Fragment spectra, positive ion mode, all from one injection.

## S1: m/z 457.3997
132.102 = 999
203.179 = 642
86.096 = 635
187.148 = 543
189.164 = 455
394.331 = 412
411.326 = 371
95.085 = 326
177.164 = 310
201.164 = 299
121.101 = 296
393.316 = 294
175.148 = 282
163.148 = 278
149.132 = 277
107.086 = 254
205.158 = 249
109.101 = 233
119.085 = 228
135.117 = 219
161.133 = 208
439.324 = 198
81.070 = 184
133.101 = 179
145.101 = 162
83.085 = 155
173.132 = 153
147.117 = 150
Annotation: Formula candidates: C26H53N2O4+ 0.59. Top candidate: [M+H]+ of C26H52N2O4. If C26H53N2O4+: fragments: 394.331 C24H44NO3+, 205.158 C14H21O+, 203.179 C15H23+, 201.164 C15H21+, 189.164 C14H21+, 187.148 C14H19+, 177.164 C13H21+, 175.148 C13H19+, 173.132 C13H17+, 163.148 C12H19+, 161.133 C12H17+, 149.132 C11H17+, 147.117 C11H15+, 145.101 C11H13+, 135.117 C10H15+, 133.101 C10H13+, 132.102 C6H14NO2+, 121.101 C9H13+, 119.085 C9H11+, 109.101 C8H13+, 107.086 C8H11+, 95.085 C7H11+, 86.096 C5H12N+, 83.085 C6H11+, 81.070 C6H9+. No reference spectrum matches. The spectrum may be mixed. RT = 4.9 min CE 30.

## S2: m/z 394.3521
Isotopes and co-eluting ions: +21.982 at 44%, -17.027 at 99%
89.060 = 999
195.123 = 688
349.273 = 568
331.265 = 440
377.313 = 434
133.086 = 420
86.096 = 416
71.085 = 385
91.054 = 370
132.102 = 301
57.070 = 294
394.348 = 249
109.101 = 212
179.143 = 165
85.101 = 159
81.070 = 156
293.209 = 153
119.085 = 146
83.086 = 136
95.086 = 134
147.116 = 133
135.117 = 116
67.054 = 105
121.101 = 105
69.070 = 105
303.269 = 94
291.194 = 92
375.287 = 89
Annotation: Best ion formula, uncertain: C21H48NO5+. Another ion of the same compound would help confirm this. (p = 0.84). RT = 5.0 min CE 30.
Peak assignments: 57.070 C4H9+ | 67.054 C5H7+ | 69.070 C5H9+ | 71.085 C5H11+ | 81.070 C6H9+ | 83.086 C6H11+ | 85.101 C6H13+ | 91.054 C7H7+ | 95.086 C7H11+ | 109.101 C8H13+ | 119.085 C9H11+ | 121.101 C9H13+ | 135.117 C10H15+ | 147.116 C11H15+ | 179.143 C12H19O+ | 195.123 C8H19O5+ | 394.348 precursor

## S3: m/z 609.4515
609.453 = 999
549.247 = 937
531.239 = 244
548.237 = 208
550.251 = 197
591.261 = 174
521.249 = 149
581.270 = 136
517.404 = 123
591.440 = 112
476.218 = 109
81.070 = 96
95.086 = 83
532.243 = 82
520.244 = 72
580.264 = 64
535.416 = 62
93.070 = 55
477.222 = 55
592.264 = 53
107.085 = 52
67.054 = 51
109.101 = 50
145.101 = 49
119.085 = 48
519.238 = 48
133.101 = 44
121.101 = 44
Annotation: By mass alone: 145.101 C11H13+, 119.085 C9H11+, 109.101 C8H13+, 107.085 C8H11+, 95.086 C7H11+, 93.070 C7H9+, 81.070 C6H9+, 67.054 C5H7+. Formula: undetermined. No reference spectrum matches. The spectrum may be mixed. RT = 4.9 min CE 30.

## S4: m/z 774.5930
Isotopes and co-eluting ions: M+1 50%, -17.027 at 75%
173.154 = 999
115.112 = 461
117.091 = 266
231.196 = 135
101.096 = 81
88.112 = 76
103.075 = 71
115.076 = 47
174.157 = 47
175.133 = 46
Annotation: Best ion formula, uncertain: C39H84NO13+. The call may need more than this one scan. (p = 0.65). RT = 4.7 min CE 30.
Peak assignments: 101.096 C6H13O+ | 103.075 C5H11O2+ | 115.076 C6H11O2+ | 115.112 C7H15O+ | 117.091 C6H13O2+ | 173.154 C10H21O2+ | 175.133 C9H19O3+ | 231.196 C13H27O3+

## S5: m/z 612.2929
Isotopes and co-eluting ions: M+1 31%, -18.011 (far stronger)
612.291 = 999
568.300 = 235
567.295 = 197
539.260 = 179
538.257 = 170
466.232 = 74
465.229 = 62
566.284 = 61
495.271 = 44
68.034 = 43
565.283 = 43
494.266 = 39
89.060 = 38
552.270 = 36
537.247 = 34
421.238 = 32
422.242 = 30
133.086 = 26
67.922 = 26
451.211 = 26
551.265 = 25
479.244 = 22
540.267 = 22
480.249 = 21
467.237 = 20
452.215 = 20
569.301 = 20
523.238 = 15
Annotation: By mass alone: 133.086 C6H13O3+, 89.060 C4H9O2+. Formula: undetermined. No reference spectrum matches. RT = 5.0 min CE 30.

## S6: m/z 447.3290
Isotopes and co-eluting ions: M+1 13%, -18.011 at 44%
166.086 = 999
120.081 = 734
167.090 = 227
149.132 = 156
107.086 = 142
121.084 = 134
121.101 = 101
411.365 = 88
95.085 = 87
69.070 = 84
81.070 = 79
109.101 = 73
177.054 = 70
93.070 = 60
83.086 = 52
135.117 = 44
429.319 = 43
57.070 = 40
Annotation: Ion formula C27H44NO4+; adduct and structure open. What was isolated is the M+1 isotope of that ion. (p = 0.97). RT = 5.0 min CE 30.

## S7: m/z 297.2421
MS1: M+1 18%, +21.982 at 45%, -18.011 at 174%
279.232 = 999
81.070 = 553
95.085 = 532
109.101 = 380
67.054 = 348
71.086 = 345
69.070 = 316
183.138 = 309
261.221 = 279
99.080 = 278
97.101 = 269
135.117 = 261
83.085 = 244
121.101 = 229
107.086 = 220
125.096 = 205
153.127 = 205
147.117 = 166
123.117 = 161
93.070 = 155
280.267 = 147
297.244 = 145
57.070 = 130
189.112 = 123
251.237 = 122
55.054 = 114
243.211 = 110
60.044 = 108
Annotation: A weak lead: FA 18:2;O, C18H32O3, [M+H]+. (p = 0.53). RT = 4.8 min CE 30.
Peak assignments: 55.054 C4H7+ | 57.070 C4H9+ | 67.054 C5H7+ | 69.070 C5H9+ | 71.086 C5H11+ | 81.070 C6H9+ | 83.085 C6H11+ | 93.070 C7H9+ | 95.085 C7H11+ | 97.101 C7H13+ | 99.080 C6H11O+ | 107.086 C8H11+ | 109.101 C8H13+ | 121.101 C9H13+ | 123.117 C9H15+ | 125.096 C8H13O+ | 135.117 C10H15+ | 147.117 C11H15+ | 153.127 C10H17O+ | 183.138 C11H19O2+ | 243.211 C18H27+ (3 H2O lost) | 251.237 C17H31O+ (CH2O2 lost) | 261.221 C18H29O+ (2 H2O lost) | 279.232 C18H31O2+ (H2O lost) | 297.244 precursor

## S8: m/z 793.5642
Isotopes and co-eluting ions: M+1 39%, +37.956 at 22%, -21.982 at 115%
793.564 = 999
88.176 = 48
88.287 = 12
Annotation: Best ion formula, uncertain: C40H82NaO13+. Another ion of the same compound would help confirm this. RT = 4.8 min CE 30.

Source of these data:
Species: Medicago sativa (alfalfa silage)
Mass spectrometer: Thermo Orbitrap Exploris 120
This injection: material: alfalfa silage; treatment: Lactiplantibacillus plantarum BX62 inoculation; method: positive mode; sample source: BX62 Silage; factor: BX62 inoculation; chromatography: Reversed phase; Phenomenex Kinetex HILIC (50 x 2.1 mm, 2.6 μm)
Title: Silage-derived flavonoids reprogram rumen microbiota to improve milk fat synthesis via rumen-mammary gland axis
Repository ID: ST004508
